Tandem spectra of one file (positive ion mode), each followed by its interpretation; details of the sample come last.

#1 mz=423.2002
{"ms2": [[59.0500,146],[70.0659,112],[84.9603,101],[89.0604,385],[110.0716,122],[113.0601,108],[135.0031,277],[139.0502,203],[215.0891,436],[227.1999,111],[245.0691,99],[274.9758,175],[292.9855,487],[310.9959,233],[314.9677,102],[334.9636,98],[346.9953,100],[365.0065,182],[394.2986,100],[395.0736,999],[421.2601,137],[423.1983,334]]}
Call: Fragments with one fitting formula: 139.0502 C6H7N2O2+, 113.0601 C6H9O2+, 110.0716 C5H8N3+, 89.0604 C4H9O2+, 70.0659 C4H8N+, 59.0500 C3H7O+. Retention time: 1093 s.

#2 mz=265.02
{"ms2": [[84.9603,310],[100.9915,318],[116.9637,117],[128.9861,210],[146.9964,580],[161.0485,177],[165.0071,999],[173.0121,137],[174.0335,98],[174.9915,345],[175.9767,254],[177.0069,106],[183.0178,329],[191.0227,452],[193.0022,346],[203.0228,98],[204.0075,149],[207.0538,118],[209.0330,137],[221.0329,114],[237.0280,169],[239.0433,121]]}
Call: Likely metal adduct ion. (p = 0.50). Retention time: 1093 s.

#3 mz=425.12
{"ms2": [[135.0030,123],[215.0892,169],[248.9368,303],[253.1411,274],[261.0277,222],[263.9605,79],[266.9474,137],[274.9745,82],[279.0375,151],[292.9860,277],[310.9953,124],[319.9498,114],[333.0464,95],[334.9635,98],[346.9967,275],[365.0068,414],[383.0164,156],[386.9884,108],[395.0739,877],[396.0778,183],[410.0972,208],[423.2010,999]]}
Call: Unknown. Retention time: 1093 s.

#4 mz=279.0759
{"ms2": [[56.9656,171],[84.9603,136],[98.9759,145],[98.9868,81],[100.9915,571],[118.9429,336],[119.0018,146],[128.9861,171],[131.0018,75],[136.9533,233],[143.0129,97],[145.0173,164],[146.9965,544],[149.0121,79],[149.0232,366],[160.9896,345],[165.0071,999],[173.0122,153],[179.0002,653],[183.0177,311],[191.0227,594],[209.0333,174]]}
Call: Probably not a sample metabolite as such: calcium adduct ion, CaC10H18NO4Na+. (p = 0.56). Retention time: 1094 s.

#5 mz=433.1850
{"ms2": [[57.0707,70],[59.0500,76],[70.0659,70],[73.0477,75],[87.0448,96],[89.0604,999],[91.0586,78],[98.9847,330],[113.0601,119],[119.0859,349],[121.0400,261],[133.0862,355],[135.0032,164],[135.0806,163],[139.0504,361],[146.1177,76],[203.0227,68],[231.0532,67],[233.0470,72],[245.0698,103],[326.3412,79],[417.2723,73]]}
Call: Fragments with one fitting formula: 139.0504 C6H7N2O2+, 135.0806 C9H11O+, 133.0862 C6H13O3+, 119.0859 C9H11+, 113.0601 C6H9O2+, 89.0604 C4H9O2+, 87.0448 C4H7O2+, 70.0659 C4H8N+, 59.0500 C3H7O+. Retention time: 1094 s.

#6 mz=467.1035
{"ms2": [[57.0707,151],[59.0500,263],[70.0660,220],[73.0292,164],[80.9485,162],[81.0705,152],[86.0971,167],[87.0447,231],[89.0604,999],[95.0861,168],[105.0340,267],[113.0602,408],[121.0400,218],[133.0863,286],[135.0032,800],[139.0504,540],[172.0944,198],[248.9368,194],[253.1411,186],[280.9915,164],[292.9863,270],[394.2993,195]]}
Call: Fragments with one fitting formula: 139.0504 C6H7N2O2+, 133.0863 C6H13O3+, 113.0602 C6H9O2+, 95.0861 C7H11+, 89.0604 C4H9O2+, 87.0447 C4H7O2+, 86.0971 C5H12N+, 81.0705 C6H9+, 73.0292 C3H5O2+, 70.0660 C4H8N+, 59.0500 C3H7O+, 57.0707 C4H9+. Retention time: 1094 s.

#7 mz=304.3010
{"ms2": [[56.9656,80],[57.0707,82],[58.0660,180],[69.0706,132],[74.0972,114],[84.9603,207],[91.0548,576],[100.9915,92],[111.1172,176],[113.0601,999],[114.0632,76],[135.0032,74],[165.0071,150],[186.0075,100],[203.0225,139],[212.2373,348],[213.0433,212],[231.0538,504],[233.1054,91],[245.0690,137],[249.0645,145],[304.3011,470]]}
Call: Fragments with one fitting formula: 111.1172 C8H15+, 91.0548 C7H7+, 74.0972 C4H12N+, 69.0706 C5H9+, 58.0660 C3H8N+. Retention time: 1094 s.

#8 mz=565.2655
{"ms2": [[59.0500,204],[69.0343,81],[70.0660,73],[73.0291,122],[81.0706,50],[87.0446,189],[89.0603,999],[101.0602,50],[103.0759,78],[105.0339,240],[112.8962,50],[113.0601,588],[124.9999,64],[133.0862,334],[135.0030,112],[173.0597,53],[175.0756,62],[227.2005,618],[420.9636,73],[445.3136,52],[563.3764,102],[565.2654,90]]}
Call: Fragments with one fitting formula: 133.0862 C6H13O3+, 113.0601 C6H9O2+, 103.0759 C5H11O2+, 89.0603 C4H9O2+, 87.0446 C4H7O2+, 81.0706 C6H9+, 73.0291 C3H5O2+, 70.0660 C4H8N+, 69.0343 C4H5O+, 59.0500 C3H7O+. Retention time: 1094 s.

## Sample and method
Source: Theonella swinhoei
Acquired on: Q Exactive
Study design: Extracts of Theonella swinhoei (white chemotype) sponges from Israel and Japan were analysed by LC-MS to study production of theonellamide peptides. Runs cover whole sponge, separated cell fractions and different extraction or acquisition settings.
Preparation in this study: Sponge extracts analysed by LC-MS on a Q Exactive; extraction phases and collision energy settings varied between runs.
Study: Theonella swinhoei (white chemotype)
Accession: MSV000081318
